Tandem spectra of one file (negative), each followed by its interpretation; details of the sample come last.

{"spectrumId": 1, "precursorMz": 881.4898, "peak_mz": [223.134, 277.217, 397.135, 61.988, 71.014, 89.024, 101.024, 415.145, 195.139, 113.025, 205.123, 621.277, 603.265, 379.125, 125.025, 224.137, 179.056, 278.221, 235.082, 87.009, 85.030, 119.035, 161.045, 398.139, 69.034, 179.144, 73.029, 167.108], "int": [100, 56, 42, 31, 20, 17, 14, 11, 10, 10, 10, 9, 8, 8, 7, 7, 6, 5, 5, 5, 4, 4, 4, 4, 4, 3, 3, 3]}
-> Ion formula probably C46H73O16-. Collision energy 27.5.
Assigned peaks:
  m/z 71.014 C3H3O2-
  m/z 85.030 C4H5O2-
  m/z 87.009 C3H3O3-
  m/z 89.024 C3H5O3-
  m/z 101.024 C4H5O3-
  m/z 113.025 C5H5O3-
  m/z 119.035 C4H7O4-
  m/z 125.025 C6H5O3-
  m/z 161.045 C6H9O5-
  m/z 179.056 C6H11O6-
  m/z 195.139 C12H19O2-
  m/z 205.123 C13H17O2-
  m/z 223.134 C13H19O3-
  m/z 235.082 C9H15O7-
  m/z 277.217 C18H29O2-
  m/z 379.125 C15H23O11-
  m/z 397.135 C15H25O12-
  m/z 621.277 C28H45O15-

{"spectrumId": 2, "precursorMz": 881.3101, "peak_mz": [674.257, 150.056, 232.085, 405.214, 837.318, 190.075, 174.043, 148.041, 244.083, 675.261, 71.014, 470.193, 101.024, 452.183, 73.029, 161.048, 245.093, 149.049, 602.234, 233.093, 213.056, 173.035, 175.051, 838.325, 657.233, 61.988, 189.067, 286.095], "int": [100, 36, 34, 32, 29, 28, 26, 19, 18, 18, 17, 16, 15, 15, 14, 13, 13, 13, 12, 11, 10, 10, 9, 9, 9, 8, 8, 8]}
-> By mass alone: 148.041 C8H6NO2-, 101.024 C4H5O3-, 73.029 C3H5O2-, 71.014 C3H3O2-. No confident formula. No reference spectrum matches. Collision energy 27.5.

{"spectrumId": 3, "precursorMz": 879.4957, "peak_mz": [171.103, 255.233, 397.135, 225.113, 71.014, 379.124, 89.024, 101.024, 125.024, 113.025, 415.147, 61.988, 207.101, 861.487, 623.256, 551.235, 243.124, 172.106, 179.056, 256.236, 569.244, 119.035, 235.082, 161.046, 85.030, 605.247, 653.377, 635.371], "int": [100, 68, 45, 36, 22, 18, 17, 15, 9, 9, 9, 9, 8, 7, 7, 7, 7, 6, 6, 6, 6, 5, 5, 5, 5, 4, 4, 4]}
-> Ion C43H75O18-, likely [M-H]- of C43H76O18; structure open. Collision energy 27.5.
Assigned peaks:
  m/z 71.014 C3H3O2-
  m/z 85.030 C4H5O2-
  m/z 89.024 C3H5O3-
  m/z 101.024 C4H5O3-
  m/z 113.025 C5H5O3-
  m/z 119.035 C4H7O4-
  m/z 125.024 C6H5O3-
  m/z 161.046 C6H9O5-
  m/z 171.103 C9H15O3-
  m/z 179.056 C6H11O6-
  m/z 225.113 C12H17O4-
  m/z 235.082 C9H15O7-
  m/z 243.124 C12H19O5-
  m/z 255.233 C16H31O2-
  m/z 397.135 C15H25O12-
  m/z 415.147 C15H27O13-
  m/z 551.235 C24H39O14-
  m/z 605.247 C27H41O15-
  m/z 623.256 C27H43O16-
  m/z 861.487 C43H73O17- (H2O lost)

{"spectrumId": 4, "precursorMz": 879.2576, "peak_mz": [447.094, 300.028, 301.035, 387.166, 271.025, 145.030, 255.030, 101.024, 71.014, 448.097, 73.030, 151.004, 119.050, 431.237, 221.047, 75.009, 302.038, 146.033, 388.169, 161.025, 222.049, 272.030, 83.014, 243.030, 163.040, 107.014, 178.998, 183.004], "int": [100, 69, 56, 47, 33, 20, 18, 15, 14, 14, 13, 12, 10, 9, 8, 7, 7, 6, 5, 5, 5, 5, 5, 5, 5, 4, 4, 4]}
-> Ion formula probably C40H47O22-. Collision energy 27.5.
Assigned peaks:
  m/z 71.014 C3H3O2-
  m/z 73.030 C3H5O2-
  m/z 75.009 C2H3O3-
  m/z 83.014 C4H3O2-
  m/z 101.024 C4H5O3-
  m/z 119.050 C8H7O-
  m/z 145.030 C9H5O2-
  m/z 161.025 C9H5O3-
  m/z 163.040 C9H7O3-
  m/z 221.047 C11H9O5-
  m/z 243.030 C13H7O5-
  m/z 300.028 C15H8O7-•
  m/z 447.094 C21H19O11-

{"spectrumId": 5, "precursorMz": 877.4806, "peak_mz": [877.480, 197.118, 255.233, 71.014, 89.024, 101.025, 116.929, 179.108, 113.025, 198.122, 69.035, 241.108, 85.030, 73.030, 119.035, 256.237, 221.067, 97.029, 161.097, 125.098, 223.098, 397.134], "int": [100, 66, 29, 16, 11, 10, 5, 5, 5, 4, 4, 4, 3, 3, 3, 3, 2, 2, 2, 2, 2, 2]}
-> Ion formula probably C43H73O18-. Collision energy 27.5.
Assigned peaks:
  m/z 69.035 C4H5O-
  m/z 71.014 C3H3O2-
  m/z 85.030 C4H5O2-
  m/z 89.024 C3H5O3-
  m/z 101.025 C4H5O3-
  m/z 113.025 C5H5O3-
  m/z 179.108 C11H15O2-
  m/z 197.118 C11H17O3-
  m/z 241.108 C12H17O5-
  m/z 255.233 C16H31O2-
  m/z 877.480 C43H73O18- (precursor)

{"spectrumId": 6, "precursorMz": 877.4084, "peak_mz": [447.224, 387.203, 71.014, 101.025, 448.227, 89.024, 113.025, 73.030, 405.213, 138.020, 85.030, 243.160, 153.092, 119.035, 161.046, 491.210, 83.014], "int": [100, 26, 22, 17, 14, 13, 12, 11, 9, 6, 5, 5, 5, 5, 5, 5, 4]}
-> Ion formula probably C41H65O20-. Collision energy 27.5.
Assigned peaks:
  m/z 71.014 C3H3O2-
  m/z 73.030 C3H5O2-
  m/z 83.014 C4H3O2-
  m/z 85.030 C4H5O2-
  m/z 89.024 C3H5O3-
  m/z 101.025 C4H5O3-
  m/z 113.025 C5H5O3-
  m/z 119.035 C4H7O4-
  m/z 153.092 C9H13O2-
  m/z 161.046 C6H9O5-
  m/z 243.160 C13H23O4-
  m/z 387.203 C19H31O8-
  m/z 405.213 C19H33O9-
  m/z 447.224 C21H35O10-

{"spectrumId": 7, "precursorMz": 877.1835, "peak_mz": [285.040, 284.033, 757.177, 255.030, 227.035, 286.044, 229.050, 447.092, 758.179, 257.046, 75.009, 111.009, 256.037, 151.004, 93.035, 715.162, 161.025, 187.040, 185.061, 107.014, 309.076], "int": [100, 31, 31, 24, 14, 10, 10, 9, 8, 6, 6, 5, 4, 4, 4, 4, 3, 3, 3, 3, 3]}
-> By mass alone: 111.009 C5H3O3-, 75.009 C2H3O3-. No confident formula. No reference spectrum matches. Collision energy 27.5.

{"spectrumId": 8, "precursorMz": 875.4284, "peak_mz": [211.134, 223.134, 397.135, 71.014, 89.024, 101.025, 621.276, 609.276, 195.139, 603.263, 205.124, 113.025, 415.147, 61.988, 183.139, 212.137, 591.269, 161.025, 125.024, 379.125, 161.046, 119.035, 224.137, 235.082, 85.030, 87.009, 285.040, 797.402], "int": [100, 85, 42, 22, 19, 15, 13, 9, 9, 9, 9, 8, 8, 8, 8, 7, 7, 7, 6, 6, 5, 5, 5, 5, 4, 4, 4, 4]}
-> Ion formula probably C42H67O19-. Collision energy 27.5.
Assigned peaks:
  m/z 71.014 C3H3O2-
  m/z 85.030 C4H5O2-
  m/z 87.009 C3H3O3-
  m/z 89.024 C3H5O3-
  m/z 101.025 C4H5O3-
  m/z 113.025 C5H5O3-
  m/z 119.035 C4H7O4-
  m/z 125.024 C6H5O3-
  m/z 161.025 C9H5O3-
  m/z 161.046 C6H9O5-
  m/z 183.139 C11H19O2-
  m/z 195.139 C12H19O2-
  m/z 205.124 C13H17O2-
  m/z 211.134 C12H19O3-
  m/z 223.134 C13H19O3-
  m/z 235.082 C9H15O7-
  m/z 285.040 C15H9O6-
  m/z 379.125 C15H23O11-
  m/z 415.147 C15H27O13-
  m/z 591.269 C27H43O14-

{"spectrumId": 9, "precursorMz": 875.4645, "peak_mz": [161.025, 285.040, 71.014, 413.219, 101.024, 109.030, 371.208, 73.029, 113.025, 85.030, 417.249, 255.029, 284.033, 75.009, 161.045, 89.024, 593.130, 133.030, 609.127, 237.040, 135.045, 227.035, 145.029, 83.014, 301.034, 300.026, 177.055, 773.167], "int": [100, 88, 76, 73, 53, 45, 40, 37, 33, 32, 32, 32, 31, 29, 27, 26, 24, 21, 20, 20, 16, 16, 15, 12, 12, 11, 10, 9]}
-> Ion formula probably C43H71O18-. Collision energy 27.5.
Assigned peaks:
  m/z 71.014 C3H3O2-
  m/z 73.029 C3H5O2-
  m/z 75.009 C2H3O3-
  m/z 83.014 C4H3O2-
  m/z 85.030 C4H5O2-
  m/z 89.024 C3H5O3-
  m/z 101.024 C4H5O3-
  m/z 109.030 C6H5O2-
  m/z 113.025 C5H5O3-
  m/z 133.030 C8H5O2-
  m/z 135.045 C8H7O2-
  m/z 145.029 C9H5O2-
  m/z 161.025 C9H5O3-
  m/z 177.055 C10H9O3-
  m/z 227.035 C13H7O4-
  m/z 237.040 C11H9O6-
  m/z 284.033 C15H8O6-•
  m/z 285.040 C15H9O6-
  m/z 371.208 C19H31O7-
  m/z 413.219 C21H33O8-

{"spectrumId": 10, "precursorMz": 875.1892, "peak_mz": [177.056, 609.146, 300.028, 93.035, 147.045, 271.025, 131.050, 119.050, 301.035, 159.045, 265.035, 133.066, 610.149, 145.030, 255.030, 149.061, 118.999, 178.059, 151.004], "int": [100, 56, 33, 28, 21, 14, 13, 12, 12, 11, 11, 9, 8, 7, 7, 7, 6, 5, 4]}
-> Ion formula probably C39H39O23-. Collision energy 27.5.
Assigned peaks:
  m/z 93.035 C6H5O-
  m/z 118.999 C3H3O5-
  m/z 119.050 C8H7O-
  m/z 131.050 C9H7O-
  m/z 133.066 C9H9O-
  m/z 145.030 C9H5O2-
  m/z 147.045 C9H7O2-
  m/z 149.061 C9H9O2-
  m/z 159.045 C10H7O2-
  m/z 177.056 C10H9O3-
  m/z 265.035 C12H9O7-
  m/z 300.028 C15H8O7-•
  m/z 609.146 C27H29O16-

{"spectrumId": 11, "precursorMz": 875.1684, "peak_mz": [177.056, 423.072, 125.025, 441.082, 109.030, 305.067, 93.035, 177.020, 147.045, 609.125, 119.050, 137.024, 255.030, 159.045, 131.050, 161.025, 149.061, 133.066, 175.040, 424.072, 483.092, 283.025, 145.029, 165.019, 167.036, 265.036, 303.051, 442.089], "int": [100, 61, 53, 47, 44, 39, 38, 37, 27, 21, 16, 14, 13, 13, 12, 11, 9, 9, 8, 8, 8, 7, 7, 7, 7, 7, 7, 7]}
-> Ion formula probably C42H35O21-. Collision energy 27.5.
Assigned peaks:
  m/z 93.035 C6H5O-
  m/z 109.030 C6H5O2-
  m/z 119.050 C8H7O-
  m/z 125.025 C6H5O3-
  m/z 131.050 C9H7O-
  m/z 133.066 C9H9O-
  m/z 137.024 C7H5O3-
  m/z 145.029 C9H5O2-
  m/z 147.045 C9H7O2-
  m/z 149.061 C9H9O2-
  m/z 159.045 C10H7O2-
  m/z 161.025 C9H5O3-
  m/z 165.019 C8H5O4-
  m/z 167.036 C8H7O4-
  m/z 175.040 C10H7O3-
  m/z 177.020 C9H5O4-
  m/z 177.056 C10H9O3-
  m/z 265.036 C12H9O7-
  m/z 303.051 C15H11O7-
  m/z 305.067 C15H13O7-

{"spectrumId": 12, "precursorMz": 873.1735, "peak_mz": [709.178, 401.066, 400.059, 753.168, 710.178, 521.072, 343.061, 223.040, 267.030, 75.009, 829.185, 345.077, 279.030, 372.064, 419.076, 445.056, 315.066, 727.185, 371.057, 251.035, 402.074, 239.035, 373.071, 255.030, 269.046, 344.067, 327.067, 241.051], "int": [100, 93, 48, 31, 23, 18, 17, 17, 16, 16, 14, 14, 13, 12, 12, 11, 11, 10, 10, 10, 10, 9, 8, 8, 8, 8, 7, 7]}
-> Neutral losses: CO2 to 829.185. By mass alone: 75.009 C2H3O3-. No confident formula. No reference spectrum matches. Collision energy 27.5.

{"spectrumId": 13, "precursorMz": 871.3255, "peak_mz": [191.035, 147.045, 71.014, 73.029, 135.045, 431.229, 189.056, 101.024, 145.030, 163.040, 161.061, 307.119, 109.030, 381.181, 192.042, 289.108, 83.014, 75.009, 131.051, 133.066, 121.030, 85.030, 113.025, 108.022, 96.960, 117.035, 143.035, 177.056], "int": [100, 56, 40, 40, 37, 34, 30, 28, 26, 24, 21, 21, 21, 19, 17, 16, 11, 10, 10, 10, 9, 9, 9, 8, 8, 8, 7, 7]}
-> By mass alone: 113.025 C5H5O3-, 109.030 C6H5O2-, 101.024 C4H5O3-, 85.030 C4H5O2-, 83.014 C4H3O2-, 75.009 C2H3O3-, 73.029 C3H5O2-, 71.014 C3H3O2-. No confident formula. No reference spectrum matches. Collision energy 27.5.

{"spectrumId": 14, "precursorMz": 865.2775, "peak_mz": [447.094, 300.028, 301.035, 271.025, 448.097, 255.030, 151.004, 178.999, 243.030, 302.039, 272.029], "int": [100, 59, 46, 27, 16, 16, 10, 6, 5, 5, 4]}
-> Ion formula probably C40H49O21-. Collision energy 27.5.
Assigned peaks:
  m/z 243.030 C13H7O5-
  m/z 300.028 C15H8O7-•
  m/z 447.094 C21H19O11-

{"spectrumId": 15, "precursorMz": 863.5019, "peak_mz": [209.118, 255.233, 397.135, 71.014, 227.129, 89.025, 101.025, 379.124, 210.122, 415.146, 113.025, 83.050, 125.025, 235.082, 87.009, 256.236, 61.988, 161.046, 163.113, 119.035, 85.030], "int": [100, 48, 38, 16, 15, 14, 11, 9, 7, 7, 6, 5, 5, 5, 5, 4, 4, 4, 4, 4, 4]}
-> Ion formula probably C43H75O17-. Collision energy 27.5.
Assigned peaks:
  m/z 71.014 C3H3O2-
  m/z 83.050 C5H7O-
  m/z 87.009 C3H3O3-
  m/z 89.025 C3H5O3-
  m/z 101.025 C4H5O3-
  m/z 113.025 C5H5O3-
  m/z 125.025 C6H5O3-
  m/z 161.046 C6H9O5-
  m/z 163.113 C11H15O-
  m/z 209.118 C12H17O3-
  m/z 227.129 C12H19O4-
  m/z 235.082 C9H15O7-
  m/z 255.233 C16H31O2-
  m/z 397.135 C15H25O12-
  m/z 415.146 C15H27O13-

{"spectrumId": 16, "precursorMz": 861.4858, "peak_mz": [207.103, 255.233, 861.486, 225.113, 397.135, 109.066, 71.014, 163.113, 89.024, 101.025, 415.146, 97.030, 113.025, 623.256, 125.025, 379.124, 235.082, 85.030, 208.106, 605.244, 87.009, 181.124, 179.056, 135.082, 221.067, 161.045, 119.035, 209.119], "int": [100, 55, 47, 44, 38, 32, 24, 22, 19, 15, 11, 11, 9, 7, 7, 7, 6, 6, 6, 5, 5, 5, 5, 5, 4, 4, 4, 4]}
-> Ion C43H73O17-, likely [M-H]- of C43H74O17; structure open. Collision energy 27.5.
Assigned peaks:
  m/z 71.014 C3H3O2-
  m/z 85.030 C4H5O2-
  m/z 87.009 C3H3O3-
  m/z 89.024 C3H5O3-
  m/z 97.030 C5H5O2-
  m/z 101.025 C4H5O3-
  m/z 109.066 C7H9O-
  m/z 113.025 C5H5O3-
  m/z 125.025 C6H5O3-
  m/z 135.082 C9H11O-
  m/z 161.045 C6H9O5-
  m/z 163.113 C11H15O-
  m/z 179.056 C6H11O6-
  m/z 181.124 C11H17O2-
  m/z 207.103 C12H15O3-
  m/z 221.067 C8H13O7-
  m/z 225.113 C12H17O4-
  m/z 235.082 C9H15O7-
  m/z 255.233 C16H31O2-
  m/z 415.146 C15H27O13-
  m/z 623.256 C27H43O16-
  m/z 861.486 C43H73O17- (precursor)

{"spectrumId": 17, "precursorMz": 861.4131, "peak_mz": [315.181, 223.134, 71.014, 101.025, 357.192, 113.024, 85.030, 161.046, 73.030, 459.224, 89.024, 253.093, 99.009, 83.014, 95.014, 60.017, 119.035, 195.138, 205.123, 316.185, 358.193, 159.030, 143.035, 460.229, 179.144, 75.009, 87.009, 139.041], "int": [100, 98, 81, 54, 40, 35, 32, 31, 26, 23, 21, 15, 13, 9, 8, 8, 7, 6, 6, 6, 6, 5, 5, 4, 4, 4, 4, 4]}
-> Ion formula probably C41H65O19-. Collision energy 27.5.
Assigned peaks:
  m/z 71.014 C3H3O2-
  m/z 73.030 C3H5O2-
  m/z 83.014 C4H3O2-
  m/z 85.030 C4H5O2-
  m/z 89.024 C3H5O3-
  m/z 95.014 C5H3O2-
  m/z 99.009 C4H3O3-
  m/z 101.025 C4H5O3-
  m/z 113.024 C5H5O3-
  m/z 119.035 C4H7O4-
  m/z 143.035 C6H7O4-
  m/z 159.030 C6H7O5-
  m/z 161.046 C6H9O5-
  m/z 179.144 C12H19O-
  m/z 223.134 C13H19O3-
  m/z 253.093 C9H17O8-
  m/z 357.192 C18H29O7-
  m/z 459.224 C22H35O10-

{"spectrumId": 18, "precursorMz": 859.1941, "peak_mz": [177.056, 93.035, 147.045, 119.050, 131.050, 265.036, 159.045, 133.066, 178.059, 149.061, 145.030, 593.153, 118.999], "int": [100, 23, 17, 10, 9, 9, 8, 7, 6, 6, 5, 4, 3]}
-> By mass alone: 133.066 C9H9O-, 119.050 C8H7O-, 93.035 C6H5O-. No confident formula. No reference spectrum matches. Collision energy 27.5.

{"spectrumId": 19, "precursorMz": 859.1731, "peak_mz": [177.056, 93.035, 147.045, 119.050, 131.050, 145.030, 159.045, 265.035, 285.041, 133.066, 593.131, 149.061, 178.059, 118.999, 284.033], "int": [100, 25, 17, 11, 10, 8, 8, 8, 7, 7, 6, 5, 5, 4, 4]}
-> Ion C42H35O20-, likely [M-H]- of C42H36O20; structure open. Collision energy 27.5.
Assigned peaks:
  m/z 93.035 C6H5O-
  m/z 118.999 C3H3O5-
  m/z 119.050 C8H7O-
  m/z 131.050 C9H7O-
  m/z 133.066 C9H9O-
  m/z 145.030 C9H5O2-
  m/z 147.045 C9H7O2-
  m/z 149.061 C9H9O2-
  m/z 159.045 C10H7O2-
  m/z 177.056 C10H9O3-
  m/z 265.035 C12H9O7-
  m/z 285.041 C15H9O6-
  m/z 593.131 C30H25O13-

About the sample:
Organism listed for the study: Nephrolepis auriculata
Instrument: Q Exactive
Project: Reference metabolome of Nephrolepis auriculata, several tissues, redundant spectra removed
